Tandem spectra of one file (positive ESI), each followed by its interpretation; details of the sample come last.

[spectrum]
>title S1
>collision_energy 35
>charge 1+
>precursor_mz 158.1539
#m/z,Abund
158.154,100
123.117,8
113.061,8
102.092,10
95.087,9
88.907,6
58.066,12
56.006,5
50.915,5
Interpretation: Ion formula probably C9H20NO+. (p = 0.85). RT = 25.6 min.
Annotated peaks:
  58.066: C3H8N+ loss of C6H12O
  95.087: C7H11+ loss of C2H9NO
  102.092: C5H12NO+ loss of C4H8
  123.117: C9H15+ loss of H2O + NH3
  158.154: precursor
Structure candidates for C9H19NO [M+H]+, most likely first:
  2,2,6,6-Tetramethyl-4-piperidinol, CC1(C)CC(O)CC(C)(C)N1 (0.20)
  not listed (0.80)

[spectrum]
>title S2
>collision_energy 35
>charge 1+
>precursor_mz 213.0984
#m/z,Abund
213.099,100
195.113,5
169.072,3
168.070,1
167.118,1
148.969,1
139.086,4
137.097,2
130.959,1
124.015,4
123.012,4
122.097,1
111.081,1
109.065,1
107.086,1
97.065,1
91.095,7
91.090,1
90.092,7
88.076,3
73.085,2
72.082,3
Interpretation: Composition C7H18NO4S+; not identified further. The selected precursor is its M+1 isotope peak. RT = 25.1 min

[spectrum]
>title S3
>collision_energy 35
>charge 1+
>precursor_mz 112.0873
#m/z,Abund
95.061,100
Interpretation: [M+H]+ of C5H9N3, probably Histamine, NCCc1c[nH]cn1. This scan alone may not settle the call. (p = 0.90). RT = 26.2 min.
Annotated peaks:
  95.061: C5H7N2+ loss of NH3
Structure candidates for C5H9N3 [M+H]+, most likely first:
  Histamine, NCCc1c[nH]cn1 (0.90)
  not listed (0.10)

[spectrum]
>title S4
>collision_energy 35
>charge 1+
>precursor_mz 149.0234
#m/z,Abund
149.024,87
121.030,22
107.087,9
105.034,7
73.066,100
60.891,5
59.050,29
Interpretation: Composition C8H5O3+; not identified further. The spectrum may be mixed. RT = 25.2 min

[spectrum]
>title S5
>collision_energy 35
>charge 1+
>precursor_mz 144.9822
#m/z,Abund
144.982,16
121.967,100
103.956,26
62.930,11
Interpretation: Reads as inorganic or metal-containing ion. (p = 0.80). RT = 26.8 min

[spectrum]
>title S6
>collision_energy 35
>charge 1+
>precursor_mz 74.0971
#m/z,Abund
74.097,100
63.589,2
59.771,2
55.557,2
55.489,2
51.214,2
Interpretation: Ion formula probably C4H12N+. Possibly formed in the source. RT = 25.4 min

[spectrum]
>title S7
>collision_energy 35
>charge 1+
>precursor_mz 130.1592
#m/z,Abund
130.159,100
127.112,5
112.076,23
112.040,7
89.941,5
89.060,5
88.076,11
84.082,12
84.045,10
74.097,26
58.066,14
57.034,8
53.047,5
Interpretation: Composition C8H20N+; not identified further. The spectrum may be mixed. RT = 26.4 min

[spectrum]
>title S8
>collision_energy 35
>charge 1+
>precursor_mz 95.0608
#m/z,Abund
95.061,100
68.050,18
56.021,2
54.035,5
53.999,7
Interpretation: Likely formula C5H6N2 ([M+H]+, ion C5H7N2+). (p = 0.74). RT = 25.0 min.
Annotated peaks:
  54.035: C3H4N+ loss of C2H3N
  68.050: C4H6N+ loss of HCN
  95.061: precursor
Structure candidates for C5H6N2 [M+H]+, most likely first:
  2-methylpyrazine, Cc1cnccn1 (0.26)
  not listed (0.74)

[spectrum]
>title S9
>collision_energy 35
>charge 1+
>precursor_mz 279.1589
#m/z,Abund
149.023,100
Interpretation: Likely Dibutyl phthalate, CCCCOC(=O)c1ccccc1C(=O)OCCCC or a close isomer (C16H22O4, [M+H]+). Class: Benzene and substituted derivatives. (p = 0.80). RT = 25.4 min.
Annotated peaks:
  149.023: C8H5O3+ loss of C8H18O
Structure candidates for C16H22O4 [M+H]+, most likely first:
  Dibutyl phthalate, CCCCOC(=O)c1ccccc1C(=O)OCCCC (0.80)
  Diisobutyl phthalate, CC(C)COC(=O)c1ccccc1C(=O)OCC(C)C (0.06)
  not listed (0.14)

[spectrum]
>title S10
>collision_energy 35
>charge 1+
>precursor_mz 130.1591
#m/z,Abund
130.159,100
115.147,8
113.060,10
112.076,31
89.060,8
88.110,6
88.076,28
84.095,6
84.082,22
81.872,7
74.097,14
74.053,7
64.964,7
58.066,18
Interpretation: Composition C8H20N+; not identified further. RT = 25.6 min

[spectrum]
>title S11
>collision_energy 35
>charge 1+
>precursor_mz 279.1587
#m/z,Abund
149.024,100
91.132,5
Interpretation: Likely formula C16H22O4 ([M+H]+, ion C16H23O4+). Class: Benzene and substituted derivatives. (p = 0.71). RT = 26.3 min.
Annotated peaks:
  149.024: C8H5O3+ loss of C8H18O
Structure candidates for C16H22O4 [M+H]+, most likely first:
  Dibutyl phthalate, CCCCOC(=O)c1ccccc1C(=O)OCCCC (0.30)
  Diisobutyl phthalate, CC(C)COC(=O)c1ccccc1C(=O)OCC(C)C (0.06)
  Octyl hydrogen phthalate, CCCCCCCCOC(=O)c1ccccc1C(=O)O (0.05)
  not listed (0.59)

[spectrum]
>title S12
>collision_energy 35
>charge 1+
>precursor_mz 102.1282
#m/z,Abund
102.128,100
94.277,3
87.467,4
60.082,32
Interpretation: Composition C6H16N+; not identified further. This scan alone may not settle the call. (p = 0.93). RT = 26.0 min.
Annotated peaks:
  60.082: C3H10N+ loss of C3H6
  102.128: precursor

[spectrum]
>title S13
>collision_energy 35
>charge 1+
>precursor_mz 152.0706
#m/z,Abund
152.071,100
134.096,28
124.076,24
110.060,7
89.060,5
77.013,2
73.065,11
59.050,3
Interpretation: Composition C8H10NO2+; not identified further. RT = 25.6 min

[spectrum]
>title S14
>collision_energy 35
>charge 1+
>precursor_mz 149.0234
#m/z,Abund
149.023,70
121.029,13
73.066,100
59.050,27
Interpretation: Ion formula probably C8H5O3+. Much of the strong signal is not assigned to this ion. The spectrum may be mixed. RT = 25.9 min

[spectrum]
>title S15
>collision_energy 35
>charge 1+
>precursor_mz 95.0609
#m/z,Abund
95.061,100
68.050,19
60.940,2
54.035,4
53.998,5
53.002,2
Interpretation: Likely formula C5H6N2 ([M+H]+, ion C5H7N2+). (p = 0.90). RT = 25.8 min.
Annotated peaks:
  54.035: C3H4N+ loss of C2H3N
  68.050: C4H6N+ loss of HCN
  95.061: precursor
Structure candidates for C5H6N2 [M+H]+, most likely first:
  2-methylpyrazine, Cc1cnccn1 (0.31)
  not listed (0.69)

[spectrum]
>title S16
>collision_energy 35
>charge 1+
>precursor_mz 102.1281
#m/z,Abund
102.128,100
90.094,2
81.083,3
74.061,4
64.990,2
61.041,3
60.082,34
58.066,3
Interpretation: Composition C6H16N+; not identified further. Class: Organonitrogen compounds. This scan alone may not settle the call. (p = 0.98). RT = 26.8 min.
Annotated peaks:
  58.066: C3H8N+ loss of C3H8
  60.082: C3H10N+ loss of C3H6
  102.128: precursor

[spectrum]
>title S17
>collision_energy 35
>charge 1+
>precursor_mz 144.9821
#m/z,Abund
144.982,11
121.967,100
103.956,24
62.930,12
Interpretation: Reads as inorganic or metal-containing ion. (p = 0.80). RT = 25.2 min

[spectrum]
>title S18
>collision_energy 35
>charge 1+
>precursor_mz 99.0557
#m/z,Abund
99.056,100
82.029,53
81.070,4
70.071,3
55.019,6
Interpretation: Likely formula C4H6N2O ([M+H]+, ion C4H7N2O+). (p = 0.83). RT = 26.1 min.
Annotated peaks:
  55.019: C3H3O+ loss of CH4N2
  82.029: C4H4NO+ loss of NH3
  99.056: precursor
Structure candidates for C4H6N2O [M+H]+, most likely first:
  3-methyl-1,2-oxazol-5-amine, Cc1cc(N)on1 (0.07)
  2-oxocyclopropane-1-carboximidamide, N=C(N)C1CC1=O (0.03)
  not listed (0.90)

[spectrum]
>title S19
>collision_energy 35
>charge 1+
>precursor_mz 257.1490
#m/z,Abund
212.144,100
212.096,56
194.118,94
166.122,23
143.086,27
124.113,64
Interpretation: Ion formula probably C12H21N2O4+. This ion alone may not settle the call. (p = 0.62) The spectrum may be mixed. RT = 25.7 min.
Annotated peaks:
  124.113: C8H14N+ loss of C4H7NO4
  143.086: C11H11+ loss of CH10N2O4
  166.122: C10H16NO+ loss of C2H5NO3
  194.118: C11H16NO2+ loss of CH5NO2

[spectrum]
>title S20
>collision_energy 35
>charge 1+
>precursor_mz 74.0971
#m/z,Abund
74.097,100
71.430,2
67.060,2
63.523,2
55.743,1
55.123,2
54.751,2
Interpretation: Composition C4H12N+; not identified further. Possibly formed in the source. RT = 26.4 min

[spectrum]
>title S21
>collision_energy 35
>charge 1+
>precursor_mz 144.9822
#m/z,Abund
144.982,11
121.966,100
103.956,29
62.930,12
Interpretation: Reads as inorganic or metal-containing ion. (p = 0.80). RT = 25.6 min

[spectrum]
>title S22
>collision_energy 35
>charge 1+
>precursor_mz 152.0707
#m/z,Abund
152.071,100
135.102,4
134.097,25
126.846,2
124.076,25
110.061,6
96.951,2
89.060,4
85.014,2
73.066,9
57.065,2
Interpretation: Composition C8H10NO2+; not identified further. The spectrum may be mixed. RT = 26.3 min

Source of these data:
Sample origin: Mus musculus
Mass spectrometer: Thermo Q Exactive Orbitrap
Study design: Primary NK cells from human blood and mouse spleen were profiled by metabolomics either freshly isolated or after 3 days of IL-2/IL-15 culture. The design compares naive and cytokine-activated NK cells.
Run details: material: primary NK cells from spleen; treatment: IL-2 and IL-15 stimulation
Dataset: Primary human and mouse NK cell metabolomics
